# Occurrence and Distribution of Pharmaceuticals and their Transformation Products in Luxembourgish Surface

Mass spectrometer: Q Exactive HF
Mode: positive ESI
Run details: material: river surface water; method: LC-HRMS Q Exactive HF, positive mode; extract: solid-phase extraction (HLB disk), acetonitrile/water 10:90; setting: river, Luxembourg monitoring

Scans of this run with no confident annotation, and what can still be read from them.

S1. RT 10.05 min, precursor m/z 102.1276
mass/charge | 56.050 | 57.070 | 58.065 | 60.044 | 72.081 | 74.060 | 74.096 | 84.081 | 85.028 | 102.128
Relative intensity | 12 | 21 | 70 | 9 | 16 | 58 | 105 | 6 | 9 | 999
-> [M+H]+ of C6H15N; best candidate, uncertain: Triethylamine, CCN(CC)CC. Likely class: Organonitrogen compounds. (p = 0.56).
Structure candidates for C6H15N [M+H]+, most likely first: Triethylamine, CCN(CC)CC 0.56 | other 0.44
Assigned peaks: 57.070 C4H9+ loss of C2H7N | 58.065 C3H8N+ loss of C3H8 | 72.081 C4H10N+ loss of C2H6 | 74.096 C4H12N+ loss of C2H4 | 102.128 C6H16N+ precursor

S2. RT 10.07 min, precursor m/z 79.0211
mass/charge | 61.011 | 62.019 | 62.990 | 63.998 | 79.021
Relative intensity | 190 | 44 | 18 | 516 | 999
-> C2H6OS, seen as [M+H]+; assigned to Dimethyl sulfoxide, C[S+](C)[O-]. (p = 0.90).
Structure candidates for C2H6OS [M+H]+, most likely first: Dimethyl sulfoxide, C[S+](C)[O-] 0.90 | other 0.10
Assigned peaks: 61.011 C2H5S+ loss of H2O | 79.021 C2H7OS+ precursor

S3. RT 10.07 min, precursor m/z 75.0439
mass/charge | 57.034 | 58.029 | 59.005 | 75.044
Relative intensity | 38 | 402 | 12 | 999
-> Ion C3H7O2+, likely [M+H]+ of C3H6O2; structure open.

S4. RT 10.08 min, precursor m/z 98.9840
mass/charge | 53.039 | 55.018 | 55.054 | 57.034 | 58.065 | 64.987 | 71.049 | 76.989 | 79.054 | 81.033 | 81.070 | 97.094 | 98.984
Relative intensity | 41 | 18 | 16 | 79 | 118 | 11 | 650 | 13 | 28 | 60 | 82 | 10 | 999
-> Unassigned.

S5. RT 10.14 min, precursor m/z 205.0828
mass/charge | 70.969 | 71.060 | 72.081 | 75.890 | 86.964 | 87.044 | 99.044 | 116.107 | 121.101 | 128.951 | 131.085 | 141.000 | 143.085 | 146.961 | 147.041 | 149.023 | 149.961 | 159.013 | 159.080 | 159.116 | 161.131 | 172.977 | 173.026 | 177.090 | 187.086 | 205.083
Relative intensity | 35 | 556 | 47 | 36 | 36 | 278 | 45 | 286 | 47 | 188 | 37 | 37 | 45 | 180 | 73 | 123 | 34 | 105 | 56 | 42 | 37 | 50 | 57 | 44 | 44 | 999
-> Best ion formula, uncertain: C10H14NaO3+. A better scan would help confirm this.

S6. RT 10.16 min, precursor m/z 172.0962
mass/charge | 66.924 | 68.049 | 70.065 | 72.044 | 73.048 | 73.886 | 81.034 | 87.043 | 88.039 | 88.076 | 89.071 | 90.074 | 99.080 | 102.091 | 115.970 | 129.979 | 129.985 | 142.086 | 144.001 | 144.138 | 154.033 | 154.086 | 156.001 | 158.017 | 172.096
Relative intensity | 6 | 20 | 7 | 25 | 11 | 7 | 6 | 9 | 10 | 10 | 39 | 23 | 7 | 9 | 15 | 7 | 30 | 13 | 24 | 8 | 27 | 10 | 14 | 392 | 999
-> Best ion formula, uncertain: C8H14NO3+. This ion alone may not settle the call.

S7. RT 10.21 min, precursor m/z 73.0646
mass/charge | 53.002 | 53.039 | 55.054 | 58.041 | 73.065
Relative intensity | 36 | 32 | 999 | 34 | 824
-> Ion C4H9O+, likely [M+H]+ of C4H8O; structure open. (p = 0.95).
Structure candidates for C4H8O [M+H]+, most likely first: Butanone, CCC(C)=O 0.47 | 2-methylpropanal, CC(C)C=O 0.11 | other 0.42
Assigned peaks: 55.054 C4H7+ loss of H2O | 73.065 C4H9O+ precursor

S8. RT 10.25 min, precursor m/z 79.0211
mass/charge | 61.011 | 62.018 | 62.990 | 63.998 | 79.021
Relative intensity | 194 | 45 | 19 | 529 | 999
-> C2H6OS, seen as [M+H]+; assigned to Dimethyl sulfoxide, C[S+](C)[O-]. (p = 0.90).
Structure candidates for C2H6OS [M+H]+, most likely first: Dimethyl sulfoxide, C[S+](C)[O-] 0.90 | other 0.10
Assigned peaks: 61.011 C2H5S+ loss of H2O | 79.021 C2H7OS+ precursor

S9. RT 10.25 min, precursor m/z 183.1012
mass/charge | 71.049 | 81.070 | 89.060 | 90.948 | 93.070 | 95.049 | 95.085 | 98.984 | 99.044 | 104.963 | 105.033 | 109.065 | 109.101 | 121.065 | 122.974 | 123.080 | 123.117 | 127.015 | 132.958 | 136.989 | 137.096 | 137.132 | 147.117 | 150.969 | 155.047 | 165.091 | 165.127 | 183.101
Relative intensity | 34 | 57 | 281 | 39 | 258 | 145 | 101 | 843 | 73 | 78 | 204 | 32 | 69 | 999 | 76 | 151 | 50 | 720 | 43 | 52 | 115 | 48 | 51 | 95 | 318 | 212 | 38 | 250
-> Ion C10H15O3+, likely [M+H]+ of C10H14O3; structure open. (p = 0.85).
Structure candidates for C10H14O3 [M+H]+, most likely first: 2-(2-phenoxyethoxy)ethanol, OCCOCCOc1ccccc1 0.23 | other 0.77
Assigned peaks: 81.070 C6H9+ | 89.060 C4H9O2+ loss of C6H6O | 93.070 C7H9+ loss of C3H6O3 | 95.049 C6H7O+ loss of C4H8O2 | 95.085 C7H11+ loss of C3H4O3 | 99.044 C5H7O2+ loss of C5H8O | 105.033 C7H5O+ loss of C3H10O2 | 109.101 C8H13+ loss of C2H2O3 | 121.065 C8H9O+ loss of C2H6O2 | 123.080 C8H11O+ loss of C2H4O2 | 137.096 C9H13O+ loss of CH2O2 | 165.091 C10H13O2+ loss of H2O | 183.101 C10H15O3+ precursor

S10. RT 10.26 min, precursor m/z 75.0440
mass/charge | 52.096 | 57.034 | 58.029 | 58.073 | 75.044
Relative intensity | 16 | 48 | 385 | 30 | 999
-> Ion C3H7O2+, likely [M+H]+ of C3H6O2; structure open.

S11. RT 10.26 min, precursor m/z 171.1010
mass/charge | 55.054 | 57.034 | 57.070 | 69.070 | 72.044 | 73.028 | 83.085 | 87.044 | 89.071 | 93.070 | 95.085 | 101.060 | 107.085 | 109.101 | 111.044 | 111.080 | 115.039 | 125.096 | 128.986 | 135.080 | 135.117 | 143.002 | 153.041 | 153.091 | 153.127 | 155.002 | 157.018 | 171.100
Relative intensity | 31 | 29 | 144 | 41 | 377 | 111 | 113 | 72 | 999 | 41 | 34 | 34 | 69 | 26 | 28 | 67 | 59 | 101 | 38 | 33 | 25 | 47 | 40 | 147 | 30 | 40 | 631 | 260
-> Ion formula C9H15O3+; adduct and structure open. This ion alone may not settle the call.

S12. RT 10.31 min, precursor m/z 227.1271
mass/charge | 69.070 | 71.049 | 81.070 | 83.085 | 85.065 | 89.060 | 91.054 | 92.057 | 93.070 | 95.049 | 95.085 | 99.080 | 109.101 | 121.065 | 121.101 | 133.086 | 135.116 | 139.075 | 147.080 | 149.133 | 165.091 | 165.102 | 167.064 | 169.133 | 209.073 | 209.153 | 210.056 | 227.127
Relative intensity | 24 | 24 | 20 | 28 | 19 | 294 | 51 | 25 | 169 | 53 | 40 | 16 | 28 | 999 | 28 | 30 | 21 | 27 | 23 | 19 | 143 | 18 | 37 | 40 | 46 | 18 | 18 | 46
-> Ion C12H19O4+, likely [M+H]+ of C12H18O4; structure open. (p = 0.81).
Structure candidates for C12H18O4 [M+H]+, most likely first: 2-[2-(2-phenoxyethoxy)ethoxy]ethanol, OCCOCCOCCOc1ccccc1 0.43 | other 0.57
Assigned peaks: 89.060 C4H9O2+ | 91.054 C7H7+ | 93.070 C7H9+ | 95.049 C6H7O+ | 121.065 C8H9O+ | 165.091 C10H13O2+ loss of C2H6O2 | 227.127 C12H19O4+ precursor

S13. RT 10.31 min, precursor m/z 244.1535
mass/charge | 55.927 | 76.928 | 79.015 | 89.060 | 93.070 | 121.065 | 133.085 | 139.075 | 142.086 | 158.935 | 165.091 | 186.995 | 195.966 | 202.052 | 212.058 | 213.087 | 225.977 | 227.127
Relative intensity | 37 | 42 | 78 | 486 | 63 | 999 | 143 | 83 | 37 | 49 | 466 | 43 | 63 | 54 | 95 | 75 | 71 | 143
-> [M+NH4]+ of C12H18O4; best candidate, uncertain: 2-[2-(2-phenoxyethoxy)ethoxy]ethanol, OCCOCCOCCOc1ccccc1. Likely class: Phenol ethers. (p = 0.63).
Structure candidates for C12H18O4 [M+NH4]+, most likely first: 2-[2-(2-phenoxyethoxy)ethoxy]ethanol, OCCOCCOCCOc1ccccc1 0.63 | other 0.37
Assigned peaks: 89.060 C4H9O2+ | 93.070 C7H9+ | 121.065 C8H9O+ | 133.085 C6H13O3+ | 139.075 C8H11O2+ | 165.091 C10H13O2+ loss of C2H9NO2 | 227.127 C12H19O4+ loss of NH3

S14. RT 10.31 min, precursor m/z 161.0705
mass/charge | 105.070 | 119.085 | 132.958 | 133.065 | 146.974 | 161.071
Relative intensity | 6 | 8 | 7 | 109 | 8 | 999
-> Ion C9H9N2O+, likely [M+H]+ of C9H8N2O; structure open.

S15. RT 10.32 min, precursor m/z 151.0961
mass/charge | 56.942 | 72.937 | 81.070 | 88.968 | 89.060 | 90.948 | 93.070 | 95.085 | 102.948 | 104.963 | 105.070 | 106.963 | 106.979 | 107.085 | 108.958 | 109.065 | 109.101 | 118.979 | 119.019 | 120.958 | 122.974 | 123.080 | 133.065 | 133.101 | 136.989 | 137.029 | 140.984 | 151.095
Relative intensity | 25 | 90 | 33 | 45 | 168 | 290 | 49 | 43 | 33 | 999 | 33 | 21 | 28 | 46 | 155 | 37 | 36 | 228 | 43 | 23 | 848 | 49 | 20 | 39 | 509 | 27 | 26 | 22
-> Ion C6H15O4+, likely [M+H]+ of C6H14O4; structure open. Some main peaks are unassigned, so the spectrum may be mixed.
